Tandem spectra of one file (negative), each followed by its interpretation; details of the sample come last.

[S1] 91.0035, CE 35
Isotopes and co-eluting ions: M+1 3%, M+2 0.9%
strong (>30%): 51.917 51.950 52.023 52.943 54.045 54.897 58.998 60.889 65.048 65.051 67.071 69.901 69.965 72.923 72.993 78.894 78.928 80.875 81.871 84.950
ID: Likely inorganic or metal-containing ion. Retention 19 s.

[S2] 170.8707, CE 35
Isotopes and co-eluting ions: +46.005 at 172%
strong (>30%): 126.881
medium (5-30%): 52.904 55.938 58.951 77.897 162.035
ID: Likely inorganic or metal-containing ion. Retention 21 s.

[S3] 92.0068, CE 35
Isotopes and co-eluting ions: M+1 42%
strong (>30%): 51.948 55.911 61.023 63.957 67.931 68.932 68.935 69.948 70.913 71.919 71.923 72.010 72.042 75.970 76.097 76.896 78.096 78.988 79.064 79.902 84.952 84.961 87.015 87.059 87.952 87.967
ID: Likely inorganic or metal-containing ion. Retention 21 s.

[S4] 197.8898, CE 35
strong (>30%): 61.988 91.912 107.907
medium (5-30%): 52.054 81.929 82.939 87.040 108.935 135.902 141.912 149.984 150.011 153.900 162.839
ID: Likely inorganic or metal-containing ion. Retention 31 s.

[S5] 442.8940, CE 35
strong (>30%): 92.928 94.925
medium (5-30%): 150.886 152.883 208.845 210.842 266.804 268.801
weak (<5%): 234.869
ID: Likely inorganic or metal-containing ion. The spectrum may be mixed. Retention 40 s.

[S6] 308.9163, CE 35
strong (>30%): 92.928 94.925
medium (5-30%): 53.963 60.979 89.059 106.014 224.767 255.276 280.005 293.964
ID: Likely inorganic or metal-containing ion. The spectrum may be mixed. Retention 40 s.

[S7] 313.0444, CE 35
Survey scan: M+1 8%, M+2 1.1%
strong (>30%): 78.959 [O3P-] 96.969 [H2O4P-]
medium (5-30%): 138.980 [C2H4O5P-] 313.044 [C8H14N2O9P- precursor]
weak (<5%): 101.035 143.046
ID: [M-H]- of C8H15N2O9P; best candidate, uncertain: Phosphoribosyl-N-formylglycineamide, O=CNCC(=O)NC1OC(COP(=O)(O)O)C(O)C1O. Retention 45 s.
Chance of each structure for C8H15N2O9P [M-H]-: Phosphoribosyl-N-formylglycineamide, O=CNCC(=O)NC1OC(COP(=O)(O)O)C(O)C1O: 0.67 | O=CNCC(=O)NC1OCC(O)C(O)C1OP(=O)(O)O: 0.03 | not listed: 0.30

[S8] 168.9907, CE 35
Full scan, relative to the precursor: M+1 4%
strong (>30%): 78.959 [O3P- (loss of C3H6O3)] 96.969 [H2O4P- (loss of C3H4O2)]
weak (<5%): 83.804 104.160 134.865
ID: C3H6O6P-; most likely C3H7O6P as [M-H]-. No structure assigned. Retention 50 s.
Chance of each structure for C3H7O6P [M-H]-: Glyceraldehyde 3-phosphate, O=CC(O)COP(=O)(O)O: 0.36 | not listed: 0.64

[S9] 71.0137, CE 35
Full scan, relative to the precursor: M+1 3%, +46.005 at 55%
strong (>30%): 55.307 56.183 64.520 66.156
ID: Composition C3H3O2-; not identified further. May be an in-source fragment. Much of the strong signal is not assigned to this ion. Retention 61 s.

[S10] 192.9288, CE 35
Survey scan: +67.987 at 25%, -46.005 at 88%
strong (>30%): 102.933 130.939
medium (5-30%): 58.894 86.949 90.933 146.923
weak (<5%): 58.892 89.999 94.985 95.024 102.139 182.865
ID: Likely inorganic or metal-containing ion. Retention 67 s.

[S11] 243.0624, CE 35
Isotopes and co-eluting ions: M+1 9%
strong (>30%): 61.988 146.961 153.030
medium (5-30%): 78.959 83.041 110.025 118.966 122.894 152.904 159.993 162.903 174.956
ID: Composition C9H11N2O6-; not identified further. Retention 72 s.

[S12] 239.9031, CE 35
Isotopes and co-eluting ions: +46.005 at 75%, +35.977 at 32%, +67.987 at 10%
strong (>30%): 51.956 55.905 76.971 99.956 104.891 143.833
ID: Likely inorganic or metal-containing ion. Retention 103 s.

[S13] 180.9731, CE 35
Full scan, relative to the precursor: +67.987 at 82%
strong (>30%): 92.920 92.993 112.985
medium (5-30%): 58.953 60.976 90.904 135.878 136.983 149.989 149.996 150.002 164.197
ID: Best ion formula, uncertain: C3HF3NaO4-. This ion alone may not settle the call. Much of the strong signal is not assigned to this ion. Retention 129 s.

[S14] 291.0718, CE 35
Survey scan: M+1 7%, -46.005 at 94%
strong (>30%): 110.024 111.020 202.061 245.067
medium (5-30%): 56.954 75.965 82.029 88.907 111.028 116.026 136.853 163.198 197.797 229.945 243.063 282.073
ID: Formula: undetermined. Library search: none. Retention 153 s.

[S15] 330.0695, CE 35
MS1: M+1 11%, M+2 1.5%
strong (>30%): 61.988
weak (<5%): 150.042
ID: Formula: undetermined. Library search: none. Retention 236 s.

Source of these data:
Organism: Vibrio cholerae
Instrument: Thermo Fusion Orbitrap
Material: bacterial cells
Method: rp neg
Strain: N16961 background
Dataset: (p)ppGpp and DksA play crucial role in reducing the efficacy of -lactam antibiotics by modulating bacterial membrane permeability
